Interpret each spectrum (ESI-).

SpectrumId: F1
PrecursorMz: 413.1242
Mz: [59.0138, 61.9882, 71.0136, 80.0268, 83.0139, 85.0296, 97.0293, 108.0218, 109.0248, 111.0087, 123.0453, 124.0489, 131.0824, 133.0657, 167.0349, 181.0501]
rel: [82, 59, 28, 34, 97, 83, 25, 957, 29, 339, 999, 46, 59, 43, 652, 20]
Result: Likely formula C22H22O8 ([M-H]-, ion C22H21O8-). (p = 0.70). Energy setting: 27.5.
Peak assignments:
59.0138 = C2H3O2-
83.0139 = C4H3O2-
85.0296 = C4H5O2-
108.0218 = C6H4O2-•
111.0087 = C5H3O3-
123.0453 = C7H7O2-
133.0657 = C9H9O-
167.0349 = C8H7O4-

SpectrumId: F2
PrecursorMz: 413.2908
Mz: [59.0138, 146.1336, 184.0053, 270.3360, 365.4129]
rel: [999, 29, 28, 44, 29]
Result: Likely formula C23H42O6 ([M-H]-, ion C23H41O6-). (p = 0.89). Energy setting: 27.5.
Peak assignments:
59.0138 = C2H3O2-

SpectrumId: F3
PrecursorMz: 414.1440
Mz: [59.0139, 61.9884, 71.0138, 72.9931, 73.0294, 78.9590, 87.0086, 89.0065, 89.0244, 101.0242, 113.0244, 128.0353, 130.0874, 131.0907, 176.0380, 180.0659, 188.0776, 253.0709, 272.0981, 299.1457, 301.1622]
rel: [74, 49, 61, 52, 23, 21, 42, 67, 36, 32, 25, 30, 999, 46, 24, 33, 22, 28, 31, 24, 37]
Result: Low-mass fragments fit 130.0874 C6H12NO2-, 72.9931 C2HO3-, 71.0138 C3H3O2-, 59.0139 C2H3O2-. Energy setting: 27.5.

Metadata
Source given for the study: Allium macrostemon
MS platform: Q Exactive
Data set: Reference metabolome of Allium macrostemon, several tissues, redundant spectra removed
